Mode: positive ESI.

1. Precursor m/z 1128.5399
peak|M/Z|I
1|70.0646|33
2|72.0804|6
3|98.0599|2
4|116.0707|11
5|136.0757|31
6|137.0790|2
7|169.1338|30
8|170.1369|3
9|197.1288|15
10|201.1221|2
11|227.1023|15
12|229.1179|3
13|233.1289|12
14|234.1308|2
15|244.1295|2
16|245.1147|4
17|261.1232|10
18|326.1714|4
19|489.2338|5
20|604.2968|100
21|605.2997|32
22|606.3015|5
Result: Fragments with one fitting formula: 169.1338 C9H17N2O+, 136.0757 C8H10NO+, 116.0707 C5H10NO2+, 72.0804 C4H10N+, 70.0646 C4H8N+. Often a marker: 136.0757 (tyrosine immonium), 70.0646 (proline immonium); isomers are possible. Formula: undetermined. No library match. Eluted at 446 s.

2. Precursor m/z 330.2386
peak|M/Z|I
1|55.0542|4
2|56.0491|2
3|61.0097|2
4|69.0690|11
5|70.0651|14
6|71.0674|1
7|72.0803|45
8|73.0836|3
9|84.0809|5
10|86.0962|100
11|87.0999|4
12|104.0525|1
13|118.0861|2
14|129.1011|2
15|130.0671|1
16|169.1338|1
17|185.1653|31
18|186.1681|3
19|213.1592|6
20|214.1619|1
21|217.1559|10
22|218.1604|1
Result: C16H32N3O4+; most likely C16H31N3O4 as [M+H]+. No structure assigned. Eluted at 450 s.
Fragment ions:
213.1592: C11H21N2O2+
185.1653: C10H21N2O+
86.0962: C5H12N+
84.0809: C5H10N+
72.0803: C4H10N+
70.0651: C4H8N+
69.0690: C5H9+
Structure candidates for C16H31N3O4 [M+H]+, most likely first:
0.11 Leu-Val-Val, CC(C)CC(N)C(=O)NC(C(=O)NC(C(=O)O)C(C)C)C(C)C
0.05 Ile-Val-Val, CCC(C)C(N)C(=O)NC(C(=O)NC(C(=O)O)C(C)C)C(C)C
0.05 Val-Ile-Val, CCC(C)C(NC(=O)C(N)C(C)C)C(=O)NC(C(=O)O)C(C)C
0.03 Val-Leu-Val, CC(C)CC(NC(=O)C(N)C(C)C)C(=O)NC(C(=O)O)C(C)C
0.76 not listed

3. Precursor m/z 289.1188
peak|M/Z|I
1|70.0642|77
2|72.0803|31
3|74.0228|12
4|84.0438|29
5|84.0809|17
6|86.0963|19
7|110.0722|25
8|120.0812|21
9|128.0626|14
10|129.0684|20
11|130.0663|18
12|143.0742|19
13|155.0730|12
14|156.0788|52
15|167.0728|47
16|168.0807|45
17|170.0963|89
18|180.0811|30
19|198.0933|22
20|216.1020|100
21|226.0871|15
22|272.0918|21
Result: Losses from the precursor: NH3 to 272.0918. Fragments with one fitting formula: 170.0963 C12H12N+, 120.0812 C8H10N+, 86.0963 C5H12N+, 84.0809 C5H10N+, 72.0803 C4H10N+. Often a marker: 120.0812 (phenylalanine immonium), 84.0809 (lysine or pipecolate immonium); isomers are possible. Formula: undetermined. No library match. Eluted at 452 s.

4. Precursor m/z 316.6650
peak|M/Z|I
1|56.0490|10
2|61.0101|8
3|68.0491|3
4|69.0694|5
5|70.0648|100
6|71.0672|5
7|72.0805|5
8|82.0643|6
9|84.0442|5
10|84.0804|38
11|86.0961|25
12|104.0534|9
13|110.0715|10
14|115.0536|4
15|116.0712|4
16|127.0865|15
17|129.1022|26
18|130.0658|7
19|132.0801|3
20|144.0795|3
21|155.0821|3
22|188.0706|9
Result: Fragments with one fitting formula: 110.0715 C5H8N3+, 86.0961 C5H12N+, 84.0804 C5H10N+, 84.0442 C4H6NO+, 70.0648 C4H8N+, 56.0490 C3H6N+. Often a marker: 86.0961 (leucine or isoleucine immonium), 84.0804 (lysine or pipecolate immonium), 70.0648 (proline immonium); isomers are possible. Formula: undetermined. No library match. Eluted at 454 s.

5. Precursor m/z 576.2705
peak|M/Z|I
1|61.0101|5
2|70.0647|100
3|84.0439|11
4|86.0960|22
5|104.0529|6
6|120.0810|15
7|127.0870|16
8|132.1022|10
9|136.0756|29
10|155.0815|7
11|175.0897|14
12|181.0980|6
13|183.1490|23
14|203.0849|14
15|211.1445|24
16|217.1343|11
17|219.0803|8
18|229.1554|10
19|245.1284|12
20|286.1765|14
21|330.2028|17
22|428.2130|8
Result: Fragments with one fitting formula: 155.0815 C7H11N2O2+, 136.0756 C8H10NO+, 132.1022 C6H14NO2+, 127.0870 C6H11N2O+, 120.0810 C8H10N+, 86.0960 C5H12N+, 84.0439 C4H6NO+, 70.0647 C4H8N+. Often a marker: 136.0756 (tyrosine immonium), 86.0960 (leucine or isoleucine immonium), 70.0647 (proline immonium); isomers are possible. Ranked ion formulas (unconfirmed): C32H38N3O7+ (92% of fragment height). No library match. Eluted at 451 s.

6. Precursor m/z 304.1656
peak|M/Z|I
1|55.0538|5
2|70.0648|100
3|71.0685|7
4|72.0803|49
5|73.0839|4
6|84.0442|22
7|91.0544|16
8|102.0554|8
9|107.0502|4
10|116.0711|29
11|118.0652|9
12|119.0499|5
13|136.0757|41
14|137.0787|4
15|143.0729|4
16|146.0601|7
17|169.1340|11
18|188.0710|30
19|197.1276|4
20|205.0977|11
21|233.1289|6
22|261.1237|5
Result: [M+H]+ of C16H21N3O3; a weak lead is Val-trp, CC(C)C(N)C(=O)NC(Cc1c[nH]c2ccccc12)C(=O)O or something close to it. Eluted at 447 s.
Fragment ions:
261.1237: C14H17N2O3+
233.1289: C13H17N2O2+
205.0977: C11H13N2O2+
197.1276: C10H17N2O2+
188.0710: C11H10NO2+
169.1340: C9H17N2O+
146.0601: C9H8NO+
136.0757: C8H10NO+
119.0499: C8H7O+
118.0652: C8H8N+
116.0711: C5H10NO2+
107.0502: C7H7O+
102.0554: C4H8NO2+
91.0544: C7H7+
84.0442: C4H6NO+
72.0803: C4H10N+
70.0648: C4H8N+
55.0538: C4H7+
Structure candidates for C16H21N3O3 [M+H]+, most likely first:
0.33 Val-trp, CC(C)C(N)C(=O)NC(Cc1c[nH]c2ccccc12)C(=O)O
0.67 not listed

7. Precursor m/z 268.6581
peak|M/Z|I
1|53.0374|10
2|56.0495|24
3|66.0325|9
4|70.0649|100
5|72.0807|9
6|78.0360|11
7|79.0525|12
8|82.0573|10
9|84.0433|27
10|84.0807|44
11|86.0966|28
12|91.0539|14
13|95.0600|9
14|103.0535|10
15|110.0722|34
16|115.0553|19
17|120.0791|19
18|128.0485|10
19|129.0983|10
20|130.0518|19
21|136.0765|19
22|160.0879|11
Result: Fragments with one fitting formula: 56.0495 C3H6N+. Formula: undetermined. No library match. Eluted at 448 s.

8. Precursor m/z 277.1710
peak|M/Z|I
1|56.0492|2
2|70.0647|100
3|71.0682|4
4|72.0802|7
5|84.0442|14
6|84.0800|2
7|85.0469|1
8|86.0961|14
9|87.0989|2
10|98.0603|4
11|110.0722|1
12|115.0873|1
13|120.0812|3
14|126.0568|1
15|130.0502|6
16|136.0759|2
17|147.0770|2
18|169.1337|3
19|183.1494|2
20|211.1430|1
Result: Fragments with one fitting formula: 86.0961 C5H12N+, 84.0442 C4H6NO+, 72.0802 C4H10N+, 70.0647 C4H8N+. Often a marker: 70.0647 (proline immonium); isomers are possible. Ranked ion formulas (unconfirmed): C19H21N2+ (45% of fragment height). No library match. Eluted at 447 s.

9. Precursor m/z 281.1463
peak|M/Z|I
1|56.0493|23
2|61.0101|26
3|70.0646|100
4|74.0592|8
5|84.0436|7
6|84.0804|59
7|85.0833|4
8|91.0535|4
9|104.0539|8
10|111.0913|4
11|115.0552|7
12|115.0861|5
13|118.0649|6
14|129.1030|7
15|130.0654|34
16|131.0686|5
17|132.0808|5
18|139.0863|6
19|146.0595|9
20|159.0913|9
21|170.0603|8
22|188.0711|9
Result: Fragments with one fitting formula: 129.1030 C6H13N2O+, 84.0804 C5H10N+, 70.0646 C4H8N+, 56.0493 C3H6N+. Often a marker: 84.0804 (lysine or pipecolate immonium), 70.0646 (proline immonium); isomers are possible. Formula: undetermined. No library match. Eluted at 447 s.

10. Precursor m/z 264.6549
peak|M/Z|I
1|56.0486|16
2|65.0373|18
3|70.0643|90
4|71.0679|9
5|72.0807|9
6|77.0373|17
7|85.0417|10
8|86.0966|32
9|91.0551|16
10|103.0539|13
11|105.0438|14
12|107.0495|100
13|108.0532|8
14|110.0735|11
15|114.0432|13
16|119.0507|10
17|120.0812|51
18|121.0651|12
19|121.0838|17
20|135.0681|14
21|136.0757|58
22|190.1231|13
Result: Formula: undetermined. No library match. Eluted at 452 s.

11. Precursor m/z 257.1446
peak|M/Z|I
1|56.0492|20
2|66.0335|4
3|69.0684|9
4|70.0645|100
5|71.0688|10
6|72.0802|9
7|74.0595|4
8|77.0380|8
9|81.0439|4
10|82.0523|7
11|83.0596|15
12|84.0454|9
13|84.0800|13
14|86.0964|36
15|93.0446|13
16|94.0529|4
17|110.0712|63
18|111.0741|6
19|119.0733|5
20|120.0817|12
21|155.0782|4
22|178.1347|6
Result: Fragments with one fitting formula: 110.0712 C5H8N3+, 93.0446 C5H5N2+, 86.0964 C5H12N+, 72.0802 C4H10N+, 56.0492 C3H6N+. Often a marker: 110.0712 (histidine immonium), 86.0964 (leucine or isoleucine immonium); isomers are possible. Formula: undetermined. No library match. Eluted at 447 s.

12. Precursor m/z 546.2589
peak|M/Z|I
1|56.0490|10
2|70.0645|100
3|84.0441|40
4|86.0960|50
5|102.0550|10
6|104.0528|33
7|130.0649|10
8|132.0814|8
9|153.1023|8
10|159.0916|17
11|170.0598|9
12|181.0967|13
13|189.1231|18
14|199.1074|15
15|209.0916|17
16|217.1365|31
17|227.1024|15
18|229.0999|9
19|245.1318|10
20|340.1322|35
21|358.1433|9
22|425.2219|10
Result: C23H40N5O8S+; most likely C23H39N5O8S as [M+H]+. No structure assigned. Eluted at 446 s.
Fragment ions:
358.1433: C15H24N3O5S+
340.1322: C15H22N3O4S+
229.0999: C10H17N2O2S+
227.1024: C10H15N2O4+
217.1365: C10H21N2OS+
209.0916: C10H13N2O3+
199.1074: C9H15N2O3+
189.1231: C8H17N2O3+
181.0967: C9H13N2O2+
159.0916: C10H11N2+
153.1023: C8H13N2O+
132.0814: C9H10N+
130.0649: C9H8N+
104.0528: C4H10NS+
102.0550: C4H8NO2+
86.0960: C5H12N+
84.0441: C4H6NO+
70.0645: C4H8N+
56.0490: C3H6N+

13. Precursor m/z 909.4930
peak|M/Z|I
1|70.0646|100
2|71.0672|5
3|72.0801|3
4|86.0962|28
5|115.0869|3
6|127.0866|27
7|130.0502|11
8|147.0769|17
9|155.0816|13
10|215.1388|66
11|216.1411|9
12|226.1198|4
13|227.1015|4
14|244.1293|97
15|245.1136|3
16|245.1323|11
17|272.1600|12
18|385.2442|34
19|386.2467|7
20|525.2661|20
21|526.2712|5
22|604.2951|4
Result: Fragments with one fitting formula: 155.0816 C7H11N2O2+, 147.0769 C5H11N2O3+, 130.0502 C5H8NO3+, 127.0866 C6H11N2O+, 86.0962 C5H12N+, 70.0646 C4H8N+. Often a marker: 86.0962 (leucine or isoleucine immonium), 70.0646 (proline immonium); isomers are possible. Formula: undetermined. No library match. Eluted at 446 s.

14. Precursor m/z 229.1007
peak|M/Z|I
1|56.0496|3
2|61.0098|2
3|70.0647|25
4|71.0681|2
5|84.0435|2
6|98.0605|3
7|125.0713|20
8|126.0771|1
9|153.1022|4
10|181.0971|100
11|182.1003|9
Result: [M+H]+ of C10H16N2O2S; a weak lead is cyclo(methionylpropyl), CSCCC1NC(=O)C2CCCN2C1=O or something close to it. Eluted at 445 s.
Fragment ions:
181.0971: C9H13N2O2+
153.1022: C8H13N2O+
125.0713: C6H9N2O+
70.0647: C4H8N+
Structure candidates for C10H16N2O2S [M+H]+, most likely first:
0.60 cyclo(methionylpropyl), CSCCC1NC(=O)C2CCCN2C1=O
0.40 not listed

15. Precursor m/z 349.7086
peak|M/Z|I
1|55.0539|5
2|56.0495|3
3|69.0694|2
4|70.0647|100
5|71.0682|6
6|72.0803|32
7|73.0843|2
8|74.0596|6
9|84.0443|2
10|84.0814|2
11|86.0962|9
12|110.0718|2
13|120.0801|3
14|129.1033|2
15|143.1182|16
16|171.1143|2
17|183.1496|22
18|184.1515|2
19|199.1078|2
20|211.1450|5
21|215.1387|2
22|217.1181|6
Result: Fragments with one fitting formula: 143.1182 C7H15N2O+, 86.0962 C5H12N+, 74.0596 C3H8NO+, 72.0803 C4H10N+, 70.0647 C4H8N+. Often a marker: 70.0647 (proline immonium); isomers are possible. Formula: undetermined. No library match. Eluted at 452 s.

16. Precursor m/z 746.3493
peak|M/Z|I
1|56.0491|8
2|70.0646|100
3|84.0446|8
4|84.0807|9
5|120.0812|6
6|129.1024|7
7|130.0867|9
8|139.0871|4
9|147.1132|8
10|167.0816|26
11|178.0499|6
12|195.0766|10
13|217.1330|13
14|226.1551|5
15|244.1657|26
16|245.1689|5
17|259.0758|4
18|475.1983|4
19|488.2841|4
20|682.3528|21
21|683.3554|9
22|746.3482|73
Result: Fragments with one fitting formula: 167.0816 C8H11N2O2+, 147.1132 C6H15N2O2+, 130.0867 C6H12NO2+, 129.1024 C6H13N2O+, 120.0812 C8H10N+, 84.0807 C5H10N+, 84.0446 C4H6NO+, 70.0646 C4H8N+, 56.0491 C3H6N+. Often a marker: 70.0646 (proline immonium); isomers are possible. Ranked ion formulas (unconfirmed): C37H52N3O13+ (97% of fragment height). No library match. Eluted at 455 s.

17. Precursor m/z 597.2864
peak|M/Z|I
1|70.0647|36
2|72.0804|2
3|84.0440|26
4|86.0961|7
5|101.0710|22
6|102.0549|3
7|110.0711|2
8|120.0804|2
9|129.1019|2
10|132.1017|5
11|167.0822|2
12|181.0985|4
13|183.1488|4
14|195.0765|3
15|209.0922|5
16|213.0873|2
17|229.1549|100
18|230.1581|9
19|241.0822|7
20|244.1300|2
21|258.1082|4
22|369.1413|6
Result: C26H41N6O10+; most likely C26H40N6O10 as [M+H]+. No structure assigned. Eluted at 452 s.
Fragment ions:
369.1413: C15H21N4O7+
258.1082: C10H16N3O5+
241.0822: C10H13N2O5+
229.1549: C11H21N2O3+
209.0922: C10H13N2O3+
183.1488: C10H19N2O+
132.1017: C6H14NO2+
101.0710: C4H9N2O+
86.0961: C5H12N+
84.0440: C4H6NO+
70.0647: C4H8N+

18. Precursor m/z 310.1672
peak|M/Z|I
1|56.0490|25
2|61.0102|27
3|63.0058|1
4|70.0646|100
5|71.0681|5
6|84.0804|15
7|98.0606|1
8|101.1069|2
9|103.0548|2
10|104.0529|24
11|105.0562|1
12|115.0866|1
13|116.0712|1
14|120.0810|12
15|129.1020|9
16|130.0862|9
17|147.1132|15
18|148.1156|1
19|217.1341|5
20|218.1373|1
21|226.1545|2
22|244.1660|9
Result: Fragments with one fitting formula: 130.0862 C6H12NO2+, 129.1020 C6H13N2O+, 120.0810 C8H10N+, 84.0804 C5H10N+, 70.0646 C4H8N+, 56.0490 C3H6N+. Often a marker: 84.0804 (lysine or pipecolate immonium), 70.0646 (proline immonium); isomers are possible. Ranked ion formulas (unconfirmed): C13H28NO5S+ (68% of fragment height). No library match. Eluted at 446 s.

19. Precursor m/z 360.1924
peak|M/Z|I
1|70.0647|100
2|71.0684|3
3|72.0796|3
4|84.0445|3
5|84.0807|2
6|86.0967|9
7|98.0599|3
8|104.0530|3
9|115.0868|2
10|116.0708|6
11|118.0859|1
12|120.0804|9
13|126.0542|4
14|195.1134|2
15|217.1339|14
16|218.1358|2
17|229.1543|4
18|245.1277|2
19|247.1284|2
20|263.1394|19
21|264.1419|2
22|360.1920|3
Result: Likely Pro-Pro-Phe, O=C(O)C(Cc1ccccc1)NC(=O)C1CCCN1C(=O)C1CCCN1 or a close isomer (C19H25N3O4, [M+H]+). Class: Polypeptides. Eluted at 455 s.
Fragment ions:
360.1920: C19H26N3O4+ precursor
263.1394: C14H19N2O3+
229.1543: C11H21N2O3+
217.1339: C13H17N2O+
120.0804: C8H10N+
116.0708: C5H10NO2+
86.0967: C5H12N+
70.0647: C4H8N+
Structure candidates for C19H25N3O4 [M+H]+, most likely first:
0.72 Pro-Pro-Phe, O=C(O)C(Cc1ccccc1)NC(=O)C1CCCN1C(=O)C1CCCN1
0.28 not listed

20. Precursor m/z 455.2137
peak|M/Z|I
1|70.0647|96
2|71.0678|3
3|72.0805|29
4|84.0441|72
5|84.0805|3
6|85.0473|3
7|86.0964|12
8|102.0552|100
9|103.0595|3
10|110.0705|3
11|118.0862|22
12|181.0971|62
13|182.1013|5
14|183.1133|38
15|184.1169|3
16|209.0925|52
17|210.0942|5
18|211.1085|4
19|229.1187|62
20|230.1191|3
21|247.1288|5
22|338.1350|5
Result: C20H31N4O8+; most likely C20H30N4O8 as [M+H]+. No structure assigned. Class: Polypeptides. Eluted at 449 s.
Fragment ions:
338.1350: C15H20N3O6+
247.1288: C10H19N2O5+
229.1187: C10H17N2O4+
211.1085: C10H15N2O3+
209.0925: C10H13N2O3+
183.1133: C9H15N2O2+
181.0971: C9H13N2O2+
118.0862: C5H12NO2+
102.0552: C4H8NO2+
86.0964: C5H12N+
84.0441: C4H6NO+
72.0805: C4H10N+
70.0647: C4H8N+
Structure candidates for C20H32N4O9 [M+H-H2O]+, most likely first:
0.10 CC(C)C(NC(=O)C(CCC(=O)O)NC(=O)C1CCCN1C(=O)C(N)CCC(=O)O)C(=O)O (in silico)
0.90 not listed

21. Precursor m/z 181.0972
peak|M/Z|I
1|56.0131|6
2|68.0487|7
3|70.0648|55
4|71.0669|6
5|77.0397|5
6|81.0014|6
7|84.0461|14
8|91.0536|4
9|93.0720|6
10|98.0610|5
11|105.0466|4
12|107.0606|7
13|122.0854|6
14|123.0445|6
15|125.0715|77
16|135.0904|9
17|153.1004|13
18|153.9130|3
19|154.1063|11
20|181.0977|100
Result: Ion formula C9H13N2O2+; adduct and structure open. This scan alone may not settle the call. Eluted at 444 s.
Fragment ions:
181.0977: C9H13N2O2+ precursor
125.0715: C6H9N2O+
123.0445: C7H7O2+
107.0606: C6H7N2+
98.0610: C5H8NO+
91.0536: C7H7+
70.0648: C4H8N+
68.0487: C4H6N+
56.0131: C2H2NO+

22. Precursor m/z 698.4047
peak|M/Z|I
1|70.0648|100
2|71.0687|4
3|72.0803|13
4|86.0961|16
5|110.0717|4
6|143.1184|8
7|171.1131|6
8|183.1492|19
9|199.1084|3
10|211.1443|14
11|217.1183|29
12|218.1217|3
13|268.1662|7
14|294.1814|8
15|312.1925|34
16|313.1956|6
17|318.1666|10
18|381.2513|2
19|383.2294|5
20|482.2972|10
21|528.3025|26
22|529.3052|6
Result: C32H56N7O10+; most likely C32H55N7O10 as [M+H]+. No structure assigned. Eluted at 449 s.
Fragment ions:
528.3025: C24H42N5O8+
294.1814: C15H24N3O3+
268.1662: C13H22N3O3+
217.1183: C9H17N2O4+
211.1443: C11H19N2O2+
183.1492: C10H19N2O+
171.1131: C8H15N2O2+
143.1184: C7H15N2O+
86.0961: C5H12N+
72.0803: C4H10N+
70.0648: C4H8N+

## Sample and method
Source: Pseudomonas aeruginosa
MS platform: timsTOF Pro
Sample: method: reversed-phase C18 LC-MS, ESI positive, timsTOF Pro; medium: LB medium; strain: isolate CH2682; material: bacterial cell pellet; extract: methanol; time: grown to OD600 about 2
Dataset: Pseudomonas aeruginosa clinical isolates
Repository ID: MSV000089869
